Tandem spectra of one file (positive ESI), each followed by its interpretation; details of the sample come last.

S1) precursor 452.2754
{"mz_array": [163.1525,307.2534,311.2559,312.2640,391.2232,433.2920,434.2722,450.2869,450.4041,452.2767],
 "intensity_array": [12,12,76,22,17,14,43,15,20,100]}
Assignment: Precursor loses C2H8NO4P to 311.2559. Ion formula probably C21H43NO7P+. A better scan would help confirm this. Retention 7.0 min.

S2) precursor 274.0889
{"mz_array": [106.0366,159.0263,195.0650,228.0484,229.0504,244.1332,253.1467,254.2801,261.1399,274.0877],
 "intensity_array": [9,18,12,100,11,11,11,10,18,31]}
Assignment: Precursor loses C2H6O to 228.0484. Candidate ion formulas, none certain: C15H16NO2S+, score 0.16. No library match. Retention 7.1 min.

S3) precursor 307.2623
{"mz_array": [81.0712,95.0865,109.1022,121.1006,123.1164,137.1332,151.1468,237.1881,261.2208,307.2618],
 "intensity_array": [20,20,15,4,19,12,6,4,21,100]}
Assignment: Precursor loses C2H6O to 261.2208. Composition C20H35O2+; not identified further. A better scan would help confirm this. Retention 6.9 min.

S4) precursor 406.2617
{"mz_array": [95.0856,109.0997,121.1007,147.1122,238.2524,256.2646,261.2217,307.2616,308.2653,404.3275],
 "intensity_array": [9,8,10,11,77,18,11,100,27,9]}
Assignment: Ion formula probably C20H40NO5S+. A better scan would help confirm this. Retention 6.9 min.

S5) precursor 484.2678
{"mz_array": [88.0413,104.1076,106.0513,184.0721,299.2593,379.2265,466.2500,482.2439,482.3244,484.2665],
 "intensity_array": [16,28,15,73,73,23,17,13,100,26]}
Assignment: Ion formula probably C21H43NO9P+. A better scan would help confirm this. Retention 7.1 min.

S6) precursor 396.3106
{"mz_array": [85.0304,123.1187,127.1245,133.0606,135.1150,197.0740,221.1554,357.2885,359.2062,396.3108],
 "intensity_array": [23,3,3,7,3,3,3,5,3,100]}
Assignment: Ion formula probably C23H42NO4+. Retention 6.9 min.

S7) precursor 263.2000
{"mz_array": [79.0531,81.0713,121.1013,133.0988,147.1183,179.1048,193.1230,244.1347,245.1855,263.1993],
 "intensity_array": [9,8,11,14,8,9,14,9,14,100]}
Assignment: Composition C17H27O2+; not identified further. Retention 6.8 min.

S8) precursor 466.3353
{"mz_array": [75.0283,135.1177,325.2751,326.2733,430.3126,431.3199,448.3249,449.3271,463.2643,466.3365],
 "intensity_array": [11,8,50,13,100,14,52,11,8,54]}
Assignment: Precursor loses H2O to 448.3249. [M+H]+ of C27H47NO3S; a weak lead is CSCCNC(=O)CCC(C)C1CCC2C3CCC4CC(O)CCC4(C)C3CC(O)C12C or something close to it. Likely class: Steroids and steroid derivatives. Retention 7.1 min.
Possible structures for C27H47NO3S [M+H]+ (probability): CSCCNC(=O)CCC(C)C1CCC2C3CCC4CC(O)CCC4(C)C3CC(O)C12C (0.41) | CSCCNC(=O)CCC(C)C1CCC2C3C(O)CC4CC(O)CCC4(C)C3CCC12C (0.21) | none of these (0.38)

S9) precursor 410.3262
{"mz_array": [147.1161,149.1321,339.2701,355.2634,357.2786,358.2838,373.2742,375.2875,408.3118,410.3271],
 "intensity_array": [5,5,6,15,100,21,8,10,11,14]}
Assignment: [M+NH4]+ of C24H40O4; probably ChenoDeoxyCholic acid, CC(CCC(=O)O)C1CCC2C3C(O)CC4CC(O)CCC4(C)C3CCC12C or a near isomer. Retention 6.8 min.
Possible structures for C24H40O4 [M+NH4]+ (probability): Deoxycholic acid, CC(CCC(=O)O)C1CCC2C3CCC4CC(O)CCC4(C)C3CC(O)C12C (0.30) | ChenoDeoxyCholic acid, CC(CCC(=O)O)C1CCC2C3C(O)CC4CC(O)CCC4(C)C3CCC12C (0.09) | Hyodeoxycholic acid, CC(CCC(=O)O)C1CCC2C3CC(O)C4CC(O)CCC4(C)C3CCC12C (0.09) | CC(CCC(=O)O)C1CCC2C3CCC4CC(O)CCC4(C)C3C(O)CC12C (0.05) | none of these (0.47)

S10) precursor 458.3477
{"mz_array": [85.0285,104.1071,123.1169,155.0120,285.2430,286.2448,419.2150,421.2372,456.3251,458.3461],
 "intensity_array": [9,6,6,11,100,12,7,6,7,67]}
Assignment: Ion formula probably C25H48NO6+. A better scan would help confirm this. Retention 6.9 min.

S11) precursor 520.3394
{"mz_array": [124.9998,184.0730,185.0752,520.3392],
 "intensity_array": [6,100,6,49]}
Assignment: Likely the lipid LPC 18:2 (C26H50NO7P, [M+H]+). Retention 7.1 min.

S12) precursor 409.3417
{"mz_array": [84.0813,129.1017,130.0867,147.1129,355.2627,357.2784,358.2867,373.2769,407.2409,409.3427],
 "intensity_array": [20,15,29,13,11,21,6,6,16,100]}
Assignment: Main product ions: 130.0867 C6H12NO2+, 84.0813 C5H10N+. A weak lead: FA 18:2 amide of lysine, C24H44N2O3, [M+H]+. Retention 6.9 min.

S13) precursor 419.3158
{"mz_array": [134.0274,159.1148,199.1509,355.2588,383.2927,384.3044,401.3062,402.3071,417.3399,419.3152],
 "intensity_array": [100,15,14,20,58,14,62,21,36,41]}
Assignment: Precursor loses H2O to 401.3062. Composition C26H43O4+; not identified further. A better scan would help confirm this. Retention 7.0 min.

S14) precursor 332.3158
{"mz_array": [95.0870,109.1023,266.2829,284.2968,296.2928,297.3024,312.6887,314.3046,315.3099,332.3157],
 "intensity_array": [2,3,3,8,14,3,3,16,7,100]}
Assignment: Ion formula probably C19H42NO3+. Retention 7.1 min.

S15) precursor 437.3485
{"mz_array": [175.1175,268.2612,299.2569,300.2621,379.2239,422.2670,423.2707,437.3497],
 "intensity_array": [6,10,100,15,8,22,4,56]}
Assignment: C24H45N4O3+; most likely C24H44N4O3 as [M+H]+. No structure assigned. A better scan would help confirm this. Retention 7.0 min.

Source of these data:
Sample origin: Mus musculus
MS platform: maXis
Preparation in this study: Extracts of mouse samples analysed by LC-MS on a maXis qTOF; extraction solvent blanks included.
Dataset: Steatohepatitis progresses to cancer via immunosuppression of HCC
